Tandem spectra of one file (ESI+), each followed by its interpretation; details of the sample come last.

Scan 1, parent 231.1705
84.081/6 = C5H10N+ (C6H13NO3 lost)
86.097/100 = C5H12N+ (C6H11NO3 lost)
111.044/6 = C6H7O2+ (C5H16N2O lost)
130.086/8 = C6H12NO2+ (C5H11NO lost)
132.102/89 = C6H14NO2+ (C5H9NO lost)
139.076/6 = C8H11O2+ (C3H12N2O lost)
147.113/8 = C6H15N2O2+ (C5H8O lost)
154.087/5 = C8H12NO2+ (C3H11NO lost)
171.022/6
173.128/10 = C8H17N2O2+ (C3H6O lost)
185.165/24 = C10H21N2O+ (CH2O2 lost)
199.152/25
202.123/8
213.003/16
231.171/72 = precursor
Which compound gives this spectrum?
Tentatively H-Ile-Val-OH, CCC(C)C(N)C(=O)NC(C(=O)O)C(C)C or a related isomer (C11H22N2O3, [M+H]+). Likely class: Carboxylic acids and derivatives. Observed at 2.7 min.

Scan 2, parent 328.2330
89.060/79 = C4H9O2+
133.086/69 = C6H13O3+ (C8H21NO4 lost)
177.113/26 = C8H17O4+ (C6H17NO3 lost)
195.122/6 = C8H19O5+ (C6H15NO2 lost)
239.148/5 = C10H23O6+ (C4H11NO lost)
283.175/100 = C12H27O7+ (C2H7N lost)
310.094/7
What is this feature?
Tentatively CCOCCOCCOCCOCCOCCOCCO (C14H30O7, [M+NH4]+). Likely class: Organooxygen compounds. Observed at 2.8 min.
Structure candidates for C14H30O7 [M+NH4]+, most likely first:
- 0.62 CCOCCOCCOCCOCCOCCOCCO
- 0.38 none of these

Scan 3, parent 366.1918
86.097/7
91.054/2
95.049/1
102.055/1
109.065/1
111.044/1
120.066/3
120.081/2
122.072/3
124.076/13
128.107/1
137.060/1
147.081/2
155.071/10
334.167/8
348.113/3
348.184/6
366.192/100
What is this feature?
Low-mass fragments fit 155.071 C8H11O3+, 128.107 C7H14NO+, 124.076 C7H10NO+, 122.072 C6H8N3+, 120.081 C8H10N+, 120.066 C4H10NO3+, 111.044 C6H7O2+, 109.065 C7H9O+, 102.055 C4H8NO2+, 95.049 C6H7O+, 91.054 C7H7+, 86.097 C5H12N+. Observed at 2.9 min.

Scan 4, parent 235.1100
130.065/19 = C9H8N+ (C3H7NO3 lost)
130.086/9 = C6H12NO2+ (C6H3NO lost)
132.044/10 = C8H6NO+ (C4H9NO2 lost)
157.076/13 = C10H9N2+ (C2H6O3 lost)
158.060/44 = C10H8NO+ (C2H7NO2 lost)
158.080/8
175.087/100 = C10H11N2O+ (C2H4O2 lost)
175.131/7
203.126/9
217.098/11
218.081/8 = C12H12NO3+ (NH3 lost)
235.110/37 = precursor
Identity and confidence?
C12H15N2O3+; most likely C12H14N2O3 as [M+H]+. No structure assigned. Observed at 3.0 min.

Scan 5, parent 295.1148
120.081/13 = C8H10N+ (C3H5N5O4 lost)
136.076/11 = C8H10NO+ (C3H5N5O3 lost)
150.078/100 = C6H8N5+ (C5H7NO4 lost)
166.087/7
What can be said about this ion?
Ion formula probably C11H15N6O4+. Observed at 3.0 min.
Structure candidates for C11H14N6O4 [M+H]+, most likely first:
- 0.17 CNc1ncnc2c1ncn2C1OC(C(=O)O)C(N)C1O
- 0.04 CC(O)C(NC(=O)N(C)c1ncnc2nc[nH]c12)C(=O)O
- 0.79 none of these

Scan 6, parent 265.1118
81.045/4 = C4H5N2+ (C8H12N2OS lost)
120.081/100 = C8H10N+ (C4H7N3OS lost)
122.071/34 = C6H8N3+ (C6H9NOS lost)
123.079/41 = C6H9N3+•
219.150/5
220.091/19 = C11H14N3S+ (CH3NO lost)
237.117/18 = C11H17N4S+ (CO lost)
247.145/13
265.112/96 = precursor
Annotation?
Ion formula probably C12H17N4OS+. Likely class: Diazines. Observed at 3.0 min.

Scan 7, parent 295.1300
84.045/18 = C4H6NO+
120.081/100 = C8H10N+ phenylalanine immonium
130.050/6 = C5H8NO3+ (*C(=O)CCC(N)C(=O)O)
131.049/4 = C9H7O+ (C5H12N2O4 lost)
136.062/5
150.078/80
166.086/54 = C9H12NO2+ (*NC(Cc1ccccc1)C(=O)O)
186.092/9 = C12H12NO+ (C2H7NO4 lost)
232.097/9 = C13H14NO3+ (CH5NO2 lost)
278.102/8 = C14H16NO5+ (NH3 lost)
Best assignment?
[M+H]+ of C14H18N2O5, probably Glutamylphenylalanine, NC(CCC(=O)NC(Cc1ccccc1)C(=O)O)C(=O)O. Likely class: Carboxylic acids and derivatives. Observed at 3.0 min.
Structure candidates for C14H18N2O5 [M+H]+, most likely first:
- 0.77 Glutamylphenylalanine, NC(CCC(=O)NC(Cc1ccccc1)C(=O)O)C(=O)O
- 0.23 none of these

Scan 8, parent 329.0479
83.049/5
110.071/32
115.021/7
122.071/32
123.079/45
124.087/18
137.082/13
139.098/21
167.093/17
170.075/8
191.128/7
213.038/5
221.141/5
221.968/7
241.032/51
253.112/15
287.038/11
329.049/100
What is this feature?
Ion formula probably C11H14NaO10+. Another ion of the same compound would help confirm this. Observed at 3.1 min.

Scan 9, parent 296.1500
103.039/6 = C4H7O3+ (C11H15NO2 lost)
105.070/5 = C8H9+ (C7H13NO5 lost)
120.081/6 = C8H10N+ (C7H12O5 lost)
121.085/4
132.081/6 = C9H10N+ (C6H12O5 lost)
149.096/18 = C10H13O+ (C5H9NO4 lost)
165.091/21 = C10H13O2+ (C5H9NO3 lost)
166.087/4 = C9H12NO2+ (C6H10O3 lost)
167.090/4
191.107/10 = C12H15O2+ (C3H7NO3 lost)
192.102/9 = C11H14NO2+ (C4H8O3 lost)
208.134/11 = C12H18NO2+ (C3H4O3 lost)
223.134/4 = C13H19O3+ (C2H3NO2 lost)
238.107/12 = C12H16NO4+ (C3H6O lost)
250.144/32 = C14H20NO3+ (CH2O2 lost)
254.138/4 = C13H20NO4+ (C2H2O lost)
278.139/5 = C15H20NO4+ (H2O lost)
296.149/100 = precursor
Identity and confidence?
C15H22NO5+; most likely C15H21NO5 as [M+H]+. No structure assigned. Observed at 3.1 min.

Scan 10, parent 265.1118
81.045/6 = C4H5N2+ (C8H12N2OS lost)
115.045/3
122.071/33 = C6H8N3+ (C6H9NOS lost)
123.079/37 = C6H9N3+•
165.114/3 = C8H13N4+ (C4H4OS lost)
170.090/3
174.103/3 = C10H12N3+ (C2H5NOS lost)
179.064/3 = C9H11N2S+ (C3H6N2O lost)
191.130/4 = C10H15N4+ (C2H2OS lost)
193.108/2 = C9H13N4O+ (C3H4S lost)
219.150/18
220.091/17 = C11H14N3S+ (CH3NO lost)
233.093/3
237.117/17 = C11H17N4S+ (CO lost)
247.109/4
247.144/60
265.112/100 = precursor
Identity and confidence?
Ion formula probably C12H17N4OS+. Observed at 3.1 min.

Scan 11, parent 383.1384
81.045/7 = C4H5N2+
113.042/4 = C6H9S+
114.037/6 = C5H8NS+
122.071/51 = C6H8N3+
123.079/6 = C6H9N3+•
150.066/5 = C7H8N3O+
192.042/17 = C10H8O4+•
216.070/13 = C9H14NO3S+ (C7H9N3O2 lost)
222.053/4
249.135/4 = C12H17N4O2+ (C4H6O3S lost)
264.063/26
319.122/6 = C15H19N4O2S+ (CH2O2 + H2O lost)
320.107/8 = C15H18N3O3S+ (CH5NO2 lost)
323.081/5 = C13H15N4O4S+ (C3H8O lost)
323.118/10 = C14H19N4O3S+ (C2H4O2 lost)
341.094/28
365.132/4
383.139/100 = precursor
What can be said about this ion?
C16H23N4O5S+; most likely C16H22N4O5S as [M+H]+. No structure assigned. A better scan would help confirm this. Observed at 3.1 min.

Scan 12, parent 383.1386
81.045/8 = C4H5N2+
113.042/4 = C6H9S+
122.071/58 = C6H8N3+
123.079/7 = C6H9N3+•
150.066/5 = C7H8N3O+
216.069/13 = C9H14NO3S+ (C7H9N3O2 lost)
249.135/3 = C12H17N4O2+ (C4H6O3S lost)
287.096/3
319.122/6 = C15H19N4O2S+ (CH2O2 + H2O lost)
320.107/8 = C15H18N3O3S+ (CH5NO2 lost)
323.117/12 = C14H19N4O3S+ (C2H4O2 lost)
337.132/3 = C15H21N4O3S+ (CH2O2 lost)
365.130/4
383.138/100 = precursor
What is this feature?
C16H23N4O5S+; most likely C16H22N4O5S as [M+H]+. No structure assigned. Observed at 3.2 min.

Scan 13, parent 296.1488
132.081/6 = C9H10N+ (C6H12O5 lost)
136.076/16 = C8H10NO+ (C7H12O4 lost)
137.079/15
149.096/9 = C10H13O+ (C5H9NO4 lost)
160.075/5 = C10H10NO+ (C5H12O4 lost)
165.091/10 = C10H13O2+ (C5H9NO3 lost)
178.087/4 = C10H12NO2+ (C5H10O3 lost)
191.107/4 = C12H15O2+ (C3H7NO3 lost)
192.102/11 = C11H14NO2+ (C4H8O3 lost)
208.133/7 = C12H18NO2+ (C3H4O3 lost)
224.093/3 = C11H14NO4+ (C4H8O lost)
232.133/5 = C14H18NO2+ (CH2O2 + H2O lost)
250.108/4 = C13H16NO4+ (C2H6O lost)
250.144/24 = C14H20NO3+ (CH2O2 lost)
254.139/4 = C13H20NO4+ (C2H2O lost)
278.104/6
278.140/4
296.149/100 = precursor
Best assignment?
Ion formula probably C15H22NO5+. Observed at 3.3 min.

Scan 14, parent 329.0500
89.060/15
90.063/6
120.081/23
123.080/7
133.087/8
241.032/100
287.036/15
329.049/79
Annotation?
Low-mass fragments fit 120.081 C8H10N+, 89.060 C4H9O2+. Tentative formulas, best first: C10H15N2NaO7P+, score 0.14. Observed at 3.3 min.

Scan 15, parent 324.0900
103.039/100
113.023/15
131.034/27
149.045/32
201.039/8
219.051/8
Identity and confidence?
Tentative formulas, best first: C15H18NO5S+, score 0.62; C9H19NNaO10+, score 0.38. The first would be C15H17NO5S as [M+H]+. Assuming C15H18NO5S+: main product ions: 149.045 C5H9O5+, 131.034 C5H7O4+, 113.023 C5H5O3+, 103.039 C4H7O3+. Observed at 3.3 min.

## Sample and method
Sample origin: Pseudo-nitzschia galaxiae
Instrument: Q-Exactive
Extract: unfiltered
Material: culture dissolved organic matter
Dataset: Pseudonitzschia Metabolomes
Keywords: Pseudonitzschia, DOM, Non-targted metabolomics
